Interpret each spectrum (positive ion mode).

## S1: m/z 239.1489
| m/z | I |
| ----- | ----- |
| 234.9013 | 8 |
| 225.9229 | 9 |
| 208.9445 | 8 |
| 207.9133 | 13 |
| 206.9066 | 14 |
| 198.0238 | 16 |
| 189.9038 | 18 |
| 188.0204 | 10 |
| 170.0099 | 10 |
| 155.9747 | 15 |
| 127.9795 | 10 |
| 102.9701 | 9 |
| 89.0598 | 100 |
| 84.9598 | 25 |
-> Ion formula probably C10H23O6+. A better scan would help confirm this. Much of the strong signal is not assigned to this ion. Energy setting: 40.

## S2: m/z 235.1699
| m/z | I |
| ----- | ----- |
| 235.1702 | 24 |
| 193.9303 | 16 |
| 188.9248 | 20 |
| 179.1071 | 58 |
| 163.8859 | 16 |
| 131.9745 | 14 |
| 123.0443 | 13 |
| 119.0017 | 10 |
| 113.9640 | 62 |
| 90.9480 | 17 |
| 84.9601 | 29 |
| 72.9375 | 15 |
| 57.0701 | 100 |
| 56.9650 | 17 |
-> Composition C15H23O2+; not identified further. Much of the strong signal is not assigned to this ion. Energy setting: 40.

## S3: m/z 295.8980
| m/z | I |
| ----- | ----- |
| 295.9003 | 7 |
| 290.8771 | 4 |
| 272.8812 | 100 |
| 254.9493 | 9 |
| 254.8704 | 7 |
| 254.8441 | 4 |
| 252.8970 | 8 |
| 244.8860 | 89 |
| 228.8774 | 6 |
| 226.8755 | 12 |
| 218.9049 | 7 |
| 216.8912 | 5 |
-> Reads as inorganic or metal-containing ion. Estimated probability 0.80. Energy setting: 20.

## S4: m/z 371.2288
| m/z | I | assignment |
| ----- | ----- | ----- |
| 292.8353 | 6 |  |
| 285.0103 | 11 |  |
| 251.2776 | 6 |  |
| 232.9275 | 7 |  |
| 187.1116 | 5 | C13H15O+ |
| 133.0862 | 36 | C6H13O3+ (piece *CCOCCOCCO) |
| 129.0550 | 17 | C6H9O3+ |
| 111.0444 | 10 | C6H7O2+ |
| 101.0600 | 6 | C5H9O2+ |
| 91.0575 | 13 |  |
| 89.0600 | 100 | C4H9O2+ (piece *CCOCCO) |
| 84.9600 | 6 |  |
| 73.0470 | 7 |  |
| 57.0699 | 6 | C4H9+ |
-> [M+H]+ of C16H34O9, probably Octaethylene glycol, OCCOCCOCCOCCOCCOCCOCCOCCO. Estimated probability 0.83. Energy setting: 30.
Candidates for C16H34O9 [M+H]+, with the chance of each: Octaethylene glycol, OCCOCCOCCOCCOCCOCCOCCOCCO, p=0.83; not listed, p=0.17

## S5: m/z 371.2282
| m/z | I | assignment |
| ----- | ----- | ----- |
| 352.7497 | 5 |  |
| 267.8192 | 6 |  |
| 266.9100 | 8 |  |
| 248.9002 | 10 |  |
| 248.2994 | 5 |  |
| 230.8889 | 5 |  |
| 184.0291 | 6 |  |
| 133.0861 | 46 | C6H13O3+ |
| 114.0900 | 4 |  |
| 101.0601 | 6 | C5H9O2+ |
| 89.0599 | 100 | C4H9O2+ |
| 67.9442 | 5 |  |
-> Tentatively Octaethylene glycol, OCCOCCOCCOCCOCCOCCOCCOCCO (C16H34O9, [M+H]+). Estimated probability 0.67. Energy setting: 30.
Candidates for C16H34O9 [M+H]+, with the chance of each: Octaethylene glycol, OCCOCCOCCOCCOCCOCCOCCOCCO, p=0.67; not listed, p=0.33

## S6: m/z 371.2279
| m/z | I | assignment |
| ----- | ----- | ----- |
| 334.9232 | 5 |  |
| 286.1806 | 5 |  |
| 285.0096 | 9 |  |
| 262.8829 | 5 |  |
| 178.2261 | 16 |  |
| 133.0863 | 37 | C6H13O3+ |
| 129.0549 | 12 | C6H9O3+ |
| 112.1081 | 5 |  |
| 111.0440 | 10 | C6H7O2+ |
| 101.0597 | 9 | C5H9O2+ |
| 91.0575 | 16 |  |
| 89.0601 | 100 | C4H9O2+ |
| 73.0469 | 6 |  |
| 71.0858 | 6 | C5H11+ |
-> Tentatively Octaethylene glycol, OCCOCCOCCOCCOCCOCCOCCOCCO (C16H34O9, [M+H]+). A better scan would help confirm this. Estimated probability 0.64. Energy setting: 30.
Candidates for C16H34O9 [M+H]+, with the chance of each: Octaethylene glycol, OCCOCCOCCOCCOCCOCCOCCOCCO, p=0.64; not listed, p=0.36

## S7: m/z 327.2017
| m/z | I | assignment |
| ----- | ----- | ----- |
| 324.8424 | 5 |  |
| 303.9218 | 10 |  |
| 298.9153 | 25 |  |
| 281.8867 | 5 |  |
| 280.9053 | 35 |  |
| 280.8879 | 9 |  |
| 280.8485 | 9 |  |
| 252.8939 | 7 |  |
| 233.0363 | 5 |  |
| 224.8982 | 6 |  |
| 159.9688 | 8 |  |
| 133.0860 | 27 | C6H13O3+ |
| 98.9840 | 12 |  |
| 89.0599 | 100 | C4H9O2+ |
-> Tentatively heptaethylene glycol, OCCOCCOCCOCCOCCOCCOCCO (C14H30O8, [M+H]+). A better scan would help confirm this. Estimated probability 0.58. Energy setting: 30.
Candidates for C14H30O8 [M+H]+, with the chance of each: heptaethylene glycol, OCCOCCOCCOCCOCCOCCOCCO, p=0.58; not listed, p=0.42

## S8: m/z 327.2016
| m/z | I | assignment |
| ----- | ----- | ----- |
| 303.9214 | 7 |  |
| 299.9171 | 5 |  |
| 298.9157 | 33 |  |
| 281.9053 | 5 |  |
| 280.9049 | 36 |  |
| 280.8873 | 7 |  |
| 280.8490 | 7 |  |
| 270.9208 | 6 |  |
| 252.9103 | 6 |  |
| 252.8930 | 6 |  |
| 224.8984 | 7 |  |
| 133.0859 | 28 | C6H13O3+ |
| 98.9842 | 18 |  |
| 89.0598 | 100 | C4H9O2+ |
-> Tentatively heptaethylene glycol, OCCOCCOCCOCCOCCOCCOCCO (C14H30O8, [M+H]+). A better scan would help confirm this. Estimated probability 0.58. Energy setting: 30.
Candidates for C14H30O8 [M+H]+, with the chance of each: heptaethylene glycol, OCCOCCOCCOCCOCCOCCOCCO, p=0.58; not listed, p=0.42

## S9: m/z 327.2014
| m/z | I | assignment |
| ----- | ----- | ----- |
| 306.8309 | 6 |  |
| 298.9162 | 8 |  |
| 280.9055 | 53 |  |
| 262.8951 | 9 |  |
| 262.8774 | 7 |  |
| 244.8846 | 6 |  |
| 235.8337 | 4 |  |
| 208.8832 | 5 |  |
| 182.8486 | 4 |  |
| 160.9640 | 6 |  |
| 133.0860 | 30 | C6H13O3+ |
| 98.9841 | 17 |  |
| 89.0599 | 100 | C4H9O2+ |
| 61.0395 | 5 |  |
-> Tentatively heptaethylene glycol, OCCOCCOCCOCCOCCOCCOCCO (C14H30O8, [M+H]+). A better scan would help confirm this. Estimated probability 0.58. Energy setting: 30.
Candidates for C14H30O8 [M+H]+, with the chance of each: heptaethylene glycol, OCCOCCOCCOCCOCCOCCOCCO, p=0.58; not listed, p=0.42

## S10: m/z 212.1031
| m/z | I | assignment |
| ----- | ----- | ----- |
| 212.1029 | 100 | precursor |
| 206.9066 | 1 |  |
| 194.0925 | 18 | C9H12N3O2+ |
| 188.9660 | 2 |  |
| 172.0056 | 1 |  |
| 170.9556 | 2 |  |
| 168.0006 | 2 |  |
| 166.0977 | 1 | C8H12N3O+ |
| 164.0820 | 3 | C8H10N3O+ |
| 126.9659 | 8 |  |
| 114.0664 | 2 | C4H8N3O+ |
-> C9H14N3O3+; most likely C9H13N3O3 as [M+H]+. No structure assigned. Estimated probability 0.74. Energy setting: 20.

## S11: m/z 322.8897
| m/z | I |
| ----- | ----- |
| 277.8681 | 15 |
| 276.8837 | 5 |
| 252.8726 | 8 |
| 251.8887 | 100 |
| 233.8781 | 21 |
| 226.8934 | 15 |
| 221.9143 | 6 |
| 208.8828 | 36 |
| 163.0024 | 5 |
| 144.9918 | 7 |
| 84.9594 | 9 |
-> Reads as inorganic or metal-containing ion. Estimated probability 0.80. Energy setting: 30.

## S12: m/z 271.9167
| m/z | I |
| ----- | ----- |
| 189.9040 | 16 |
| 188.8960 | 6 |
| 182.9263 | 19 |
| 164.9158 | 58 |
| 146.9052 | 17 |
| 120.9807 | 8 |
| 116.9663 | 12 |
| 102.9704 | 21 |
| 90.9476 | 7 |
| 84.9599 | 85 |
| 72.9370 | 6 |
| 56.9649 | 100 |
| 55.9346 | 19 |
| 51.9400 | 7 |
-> Reads as inorganic or metal-containing ion. Estimated probability 0.80. Energy setting: 80.

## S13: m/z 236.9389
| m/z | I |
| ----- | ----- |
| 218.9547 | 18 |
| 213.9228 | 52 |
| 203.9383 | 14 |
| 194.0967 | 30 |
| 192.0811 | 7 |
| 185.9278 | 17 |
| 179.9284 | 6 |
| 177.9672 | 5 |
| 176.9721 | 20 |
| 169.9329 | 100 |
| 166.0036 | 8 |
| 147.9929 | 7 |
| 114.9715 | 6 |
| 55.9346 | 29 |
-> Reads as inorganic or metal-containing ion. Estimated probability 0.65. Energy setting: 30.

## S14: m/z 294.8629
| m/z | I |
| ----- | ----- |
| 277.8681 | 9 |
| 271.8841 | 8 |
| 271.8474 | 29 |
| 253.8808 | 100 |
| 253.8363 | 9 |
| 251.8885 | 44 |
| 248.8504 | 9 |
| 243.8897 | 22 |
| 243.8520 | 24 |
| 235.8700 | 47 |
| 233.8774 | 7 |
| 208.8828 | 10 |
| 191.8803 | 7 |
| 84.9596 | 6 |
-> Reads as inorganic or metal-containing ion. Estimated probability 0.80. Energy setting: 25.

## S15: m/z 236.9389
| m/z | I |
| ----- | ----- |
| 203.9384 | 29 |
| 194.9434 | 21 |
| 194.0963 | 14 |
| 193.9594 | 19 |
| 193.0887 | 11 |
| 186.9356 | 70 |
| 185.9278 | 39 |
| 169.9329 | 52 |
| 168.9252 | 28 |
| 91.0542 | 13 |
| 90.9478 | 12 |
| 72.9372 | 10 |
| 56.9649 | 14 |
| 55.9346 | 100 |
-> Reads as inorganic or metal-containing ion. Estimated probability 0.80. Energy setting: 60.

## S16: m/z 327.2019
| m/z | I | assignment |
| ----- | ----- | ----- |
| 327.1990 | 5 | precursor |
| 304.9214 | 6 |  |
| 303.9213 | 33 |  |
| 285.9104 | 9 |  |
| 280.9050 | 20 |  |
| 280.8483 | 10 |  |
| 263.8762 | 6 |  |
| 262.8942 | 5 |  |
| 262.8775 | 10 |  |
| 177.1120 | 13 | C8H17O4+ |
| 160.9645 | 5 |  |
| 133.0861 | 74 | C6H13O3+ |
| 98.9841 | 9 |  |
| 89.0599 | 100 | C4H9O2+ |
-> Tentatively heptaethylene glycol, OCCOCCOCCOCCOCCOCCOCCO (C14H30O8, [M+H]+). A better scan would help confirm this. Estimated probability 0.58. Energy setting: 20.
Candidates for C14H30O8 [M+H]+, with the chance of each: heptaethylene glycol, OCCOCCOCCOCCOCCOCCOCCO, p=0.58; not listed, p=0.42

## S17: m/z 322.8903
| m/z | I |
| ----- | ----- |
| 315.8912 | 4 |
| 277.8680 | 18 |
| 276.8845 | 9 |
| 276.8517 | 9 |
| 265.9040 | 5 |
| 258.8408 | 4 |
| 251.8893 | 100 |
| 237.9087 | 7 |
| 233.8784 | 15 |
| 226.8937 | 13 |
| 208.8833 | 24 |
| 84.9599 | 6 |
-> Reads as inorganic or metal-containing ion. Estimated probability 0.80. Energy setting: 30.

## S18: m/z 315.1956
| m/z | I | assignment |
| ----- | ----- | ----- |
| 315.1956 | 49 | precursor |
| 309.9013 | 5 |  |
| 269.1903 | 16 | C19H25O+ |
| 244.8861 | 13 |  |
| 243.9022 | 7 |  |
| 227.1433 | 5 | C16H19O+ |
| 213.1273 | 4 | C15H17O+ |
| 199.1120 | 6 | C14H15O+ |
| 187.1119 | 100 | C13H15O+ |
| 163.0023 | 4 |  |
-> Tentatively CC(C)c1ccc2c(c1)C(=O)CC1C(C)(C(=O)O)CCCC21C (C20H26O3, [M+H]+). Class: Prenol lipids. Estimated probability 0.63. Energy setting: 30.
Candidates for C20H26O3 [M+H]+, with the chance of each: CC(C)c1ccc2c(c1)C(=O)CC1C(C)(C(=O)O)CCCC21C, p=0.63; CC(C)c1ccc2c(c1)C(=O)CC1C(C)(C)CCCC21C(=O)O, p=0.06; CC(C)c1ccc2c(c1)C(=O)CC1C(C)(OC=O)CCCC21C, p=0.05; CC(C)c1ccc2c(c1)CC(=O)C1C(C)(C(=O)O)CCCC21C, p=0.04; CC(C)c1ccc2c(c1)C(=O)CC1(C)C(C(=O)O)CCCC21C, p=0.04; not listed, p=0.18

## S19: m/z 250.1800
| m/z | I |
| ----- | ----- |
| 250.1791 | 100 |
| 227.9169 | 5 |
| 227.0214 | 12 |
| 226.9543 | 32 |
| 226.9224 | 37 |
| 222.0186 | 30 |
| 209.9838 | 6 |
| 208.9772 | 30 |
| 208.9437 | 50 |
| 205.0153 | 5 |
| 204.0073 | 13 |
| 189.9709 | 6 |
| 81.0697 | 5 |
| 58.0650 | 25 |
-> Ion formula probably C15H24NO2+. A better scan would help confirm this. Much of the strong signal is not assigned to this ion. Energy setting: 10.

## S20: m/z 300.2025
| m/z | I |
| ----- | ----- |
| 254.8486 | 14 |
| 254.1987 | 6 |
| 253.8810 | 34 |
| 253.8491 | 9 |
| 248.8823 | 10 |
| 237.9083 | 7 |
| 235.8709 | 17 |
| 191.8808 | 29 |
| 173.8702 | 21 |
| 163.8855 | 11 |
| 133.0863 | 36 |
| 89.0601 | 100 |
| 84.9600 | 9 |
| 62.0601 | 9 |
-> Ion formula probably C12H30NO7+. Much of the strong signal is not assigned to this ion. Energy setting: 30.

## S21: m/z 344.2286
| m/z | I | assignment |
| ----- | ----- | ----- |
| 344.2276 | 13 | precursor |
| 327.2018 | 100 | C14H31O8+ |
| 320.8310 | 5 |  |
| 133.0863 | 5 | C6H13O3+ (piece *CCOCCOCCO) |
-> [M+NH4]+ of C14H30O8, probably heptaethylene glycol, OCCOCCOCCOCCOCCOCCOCCO. A better scan would help confirm this. Estimated probability 0.81. Energy setting: 10.
Candidates for C14H30O8 [M+NH4]+, with the chance of each: heptaethylene glycol, OCCOCCOCCOCCOCCOCCOCCO, p=0.81; not listed, p=0.19

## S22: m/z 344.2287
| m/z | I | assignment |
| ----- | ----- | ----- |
| 344.2281 | 17 | precursor |
| 327.2021 | 100 | C14H31O8+ |
| 320.8306 | 6 |  |
| 133.0862 | 5 | C6H13O3+ (piece *CCOCCOCCO) |
-> [M+NH4]+ of C14H30O8, probably heptaethylene glycol, OCCOCCOCCOCCOCCOCCOCCO. A better scan would help confirm this. Estimated probability 0.81. Energy setting: 10.
Candidates for C14H30O8 [M+NH4]+, with the chance of each: heptaethylene glycol, OCCOCCOCCOCCOCCOCCOCCO, p=0.81; not listed, p=0.19

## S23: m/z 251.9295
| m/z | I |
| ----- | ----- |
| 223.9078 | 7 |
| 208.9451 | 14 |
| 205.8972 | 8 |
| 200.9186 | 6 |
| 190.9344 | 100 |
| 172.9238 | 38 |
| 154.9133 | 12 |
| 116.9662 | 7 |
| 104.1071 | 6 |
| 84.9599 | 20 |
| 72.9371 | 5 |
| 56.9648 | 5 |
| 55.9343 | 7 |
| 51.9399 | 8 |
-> Reads as inorganic or metal-containing ion. Estimated probability 0.80. Energy setting: 60.

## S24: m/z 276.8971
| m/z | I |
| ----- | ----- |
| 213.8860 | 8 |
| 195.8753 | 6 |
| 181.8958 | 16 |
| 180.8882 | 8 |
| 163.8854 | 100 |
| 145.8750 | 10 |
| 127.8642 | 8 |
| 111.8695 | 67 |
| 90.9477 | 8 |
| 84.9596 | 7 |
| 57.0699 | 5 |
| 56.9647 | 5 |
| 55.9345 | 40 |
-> Reads as inorganic or metal-containing ion. Estimated probability 0.80. Energy setting: 60.

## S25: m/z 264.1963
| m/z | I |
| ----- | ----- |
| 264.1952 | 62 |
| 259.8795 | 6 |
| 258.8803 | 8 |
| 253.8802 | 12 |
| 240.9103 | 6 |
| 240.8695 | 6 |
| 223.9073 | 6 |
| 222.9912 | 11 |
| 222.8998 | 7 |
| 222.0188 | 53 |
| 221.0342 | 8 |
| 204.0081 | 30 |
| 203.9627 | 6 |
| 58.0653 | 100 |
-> C16H26NO2+; most likely C16H25NO2 as [M+H]+. No structure assigned. Energy setting: 15.

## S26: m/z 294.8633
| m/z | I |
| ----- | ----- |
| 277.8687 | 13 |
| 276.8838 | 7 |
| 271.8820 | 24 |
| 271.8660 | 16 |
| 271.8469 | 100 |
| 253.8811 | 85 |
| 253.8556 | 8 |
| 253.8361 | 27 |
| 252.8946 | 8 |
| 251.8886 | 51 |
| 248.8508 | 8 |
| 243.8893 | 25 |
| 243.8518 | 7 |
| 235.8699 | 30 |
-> Reads as inorganic or metal-containing ion. Estimated probability 0.80. Energy setting: 20.

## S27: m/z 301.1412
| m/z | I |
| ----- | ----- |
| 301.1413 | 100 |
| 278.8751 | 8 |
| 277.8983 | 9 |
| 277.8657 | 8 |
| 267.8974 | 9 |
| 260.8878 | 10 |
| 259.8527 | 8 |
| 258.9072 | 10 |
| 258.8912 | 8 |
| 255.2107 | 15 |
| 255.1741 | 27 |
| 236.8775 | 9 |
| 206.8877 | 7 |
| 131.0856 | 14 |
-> Low-mass fragments fit 131.0856 C10H11+. Formula: undetermined. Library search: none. Energy setting: 20.

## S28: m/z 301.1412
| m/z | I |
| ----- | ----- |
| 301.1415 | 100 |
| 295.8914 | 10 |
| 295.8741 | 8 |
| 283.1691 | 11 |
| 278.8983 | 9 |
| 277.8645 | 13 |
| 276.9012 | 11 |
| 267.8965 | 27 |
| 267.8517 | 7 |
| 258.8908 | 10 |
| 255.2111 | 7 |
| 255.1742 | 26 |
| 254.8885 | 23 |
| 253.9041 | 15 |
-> Ion formula probably C16H22NaO4+. This spectrum alone may not be enough to confirm it. Energy setting: 20.

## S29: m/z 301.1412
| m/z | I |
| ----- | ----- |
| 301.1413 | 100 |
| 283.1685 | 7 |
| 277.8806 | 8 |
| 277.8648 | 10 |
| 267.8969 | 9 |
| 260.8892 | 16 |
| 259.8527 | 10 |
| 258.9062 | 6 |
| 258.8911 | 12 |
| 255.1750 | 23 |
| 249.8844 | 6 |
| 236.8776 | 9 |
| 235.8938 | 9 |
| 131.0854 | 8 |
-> Ion formula probably C16H22NaO4+. This spectrum alone may not be enough to confirm it. Energy setting: 20.

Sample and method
Organism listed for the study: Homo sapiens
Data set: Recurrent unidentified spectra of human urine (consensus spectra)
